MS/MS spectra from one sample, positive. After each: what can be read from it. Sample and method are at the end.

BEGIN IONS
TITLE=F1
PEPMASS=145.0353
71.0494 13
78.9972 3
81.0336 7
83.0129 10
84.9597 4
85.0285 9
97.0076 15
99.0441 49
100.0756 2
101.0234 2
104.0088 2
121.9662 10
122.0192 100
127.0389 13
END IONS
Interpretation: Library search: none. No confident formula. Elutes at 243 s.

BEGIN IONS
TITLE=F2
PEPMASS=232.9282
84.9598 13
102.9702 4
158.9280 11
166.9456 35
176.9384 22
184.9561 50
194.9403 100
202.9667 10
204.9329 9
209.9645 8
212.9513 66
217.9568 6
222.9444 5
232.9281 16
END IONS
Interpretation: Reads as inorganic or metal-containing ion. Elutes at 214 s.

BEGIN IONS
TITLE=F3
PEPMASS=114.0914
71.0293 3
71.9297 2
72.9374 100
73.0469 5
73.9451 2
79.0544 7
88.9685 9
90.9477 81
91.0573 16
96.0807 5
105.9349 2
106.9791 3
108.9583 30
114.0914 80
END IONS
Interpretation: Best ion formula, uncertain: C6H12NO+. Much of the strong signal is not assigned to this ion. Elutes at 243 s.

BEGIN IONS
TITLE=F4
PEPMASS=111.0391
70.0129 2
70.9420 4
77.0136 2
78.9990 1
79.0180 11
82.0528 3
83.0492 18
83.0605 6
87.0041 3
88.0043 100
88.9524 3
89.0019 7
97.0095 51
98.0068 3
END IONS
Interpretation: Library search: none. No confident formula. Elutes at 226 s.

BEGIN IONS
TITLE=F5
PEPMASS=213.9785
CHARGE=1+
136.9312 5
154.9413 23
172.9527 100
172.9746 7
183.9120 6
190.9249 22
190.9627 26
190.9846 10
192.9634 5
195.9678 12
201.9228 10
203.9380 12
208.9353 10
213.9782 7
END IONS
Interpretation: Reads as inorganic or metal-containing ion. Elutes at 233 s.

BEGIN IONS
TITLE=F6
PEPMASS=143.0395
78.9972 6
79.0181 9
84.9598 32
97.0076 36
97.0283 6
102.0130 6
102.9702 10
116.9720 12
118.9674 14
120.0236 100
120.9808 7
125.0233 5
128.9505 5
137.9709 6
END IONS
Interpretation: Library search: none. No confident formula. Elutes at 227 s.

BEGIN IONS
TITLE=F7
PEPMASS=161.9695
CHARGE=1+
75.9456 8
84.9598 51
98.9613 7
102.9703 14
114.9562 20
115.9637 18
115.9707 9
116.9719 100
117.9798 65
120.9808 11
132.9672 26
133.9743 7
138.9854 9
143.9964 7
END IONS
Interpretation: Reads as inorganic or metal-containing ion. Elutes at 232 s.

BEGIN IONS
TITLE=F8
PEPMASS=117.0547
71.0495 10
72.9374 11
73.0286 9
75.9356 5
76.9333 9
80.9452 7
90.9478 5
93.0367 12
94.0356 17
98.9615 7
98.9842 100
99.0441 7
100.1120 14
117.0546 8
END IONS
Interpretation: Ion C5H9O3+, likely [M+H]+ of C5H8O3; structure open. Much of the strong signal is not assigned to this ion. Elutes at 236 s.

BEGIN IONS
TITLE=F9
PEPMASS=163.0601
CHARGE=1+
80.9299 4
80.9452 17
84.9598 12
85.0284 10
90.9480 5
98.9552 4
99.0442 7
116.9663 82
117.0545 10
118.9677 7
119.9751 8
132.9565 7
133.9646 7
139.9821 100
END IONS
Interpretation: Best ion formula, uncertain: C6H11O5+. Much of the strong signal is not assigned to this ion. Elutes at 238 s.

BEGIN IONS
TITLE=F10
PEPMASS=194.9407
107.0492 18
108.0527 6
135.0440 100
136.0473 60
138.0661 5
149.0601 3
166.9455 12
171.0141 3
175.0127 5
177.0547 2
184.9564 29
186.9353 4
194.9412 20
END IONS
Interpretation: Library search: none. No confident formula. Losses from the precursor: CO to 166.9455. Elutes at 238 s.

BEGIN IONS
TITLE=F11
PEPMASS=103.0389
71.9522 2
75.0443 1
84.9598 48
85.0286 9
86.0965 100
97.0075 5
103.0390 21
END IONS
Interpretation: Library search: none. No confident formula. Elutes at 248 s.

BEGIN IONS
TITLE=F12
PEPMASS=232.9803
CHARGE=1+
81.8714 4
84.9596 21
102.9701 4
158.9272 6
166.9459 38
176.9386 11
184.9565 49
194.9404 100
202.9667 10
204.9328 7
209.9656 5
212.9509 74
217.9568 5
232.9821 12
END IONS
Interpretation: Reads as inorganic or metal-containing ion. Elutes at 239 s.

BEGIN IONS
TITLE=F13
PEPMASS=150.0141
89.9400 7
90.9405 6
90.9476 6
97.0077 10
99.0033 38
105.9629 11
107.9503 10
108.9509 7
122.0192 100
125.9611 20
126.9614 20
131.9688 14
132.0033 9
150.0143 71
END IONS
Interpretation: Reads as inorganic or metal-containing ion. Elutes at 234 s.

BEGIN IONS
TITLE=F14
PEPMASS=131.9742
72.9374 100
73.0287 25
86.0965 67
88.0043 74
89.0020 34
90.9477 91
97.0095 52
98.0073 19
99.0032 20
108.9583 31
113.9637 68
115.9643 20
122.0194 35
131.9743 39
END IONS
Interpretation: Reads as iron adduct ion (FeC2H6NO2+). Elutes at 211 s.

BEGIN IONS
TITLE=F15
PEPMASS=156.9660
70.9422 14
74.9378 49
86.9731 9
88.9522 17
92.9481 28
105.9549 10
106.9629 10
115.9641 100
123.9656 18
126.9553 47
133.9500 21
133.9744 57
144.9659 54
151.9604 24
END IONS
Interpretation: Reads as inorganic or metal-containing ion. Elutes at 232 s.

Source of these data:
Instrument: Q Exactive
This injection: run type: blank; method: Q Exactive, Scherzo column
Title: Fungal symbiont annotation validation
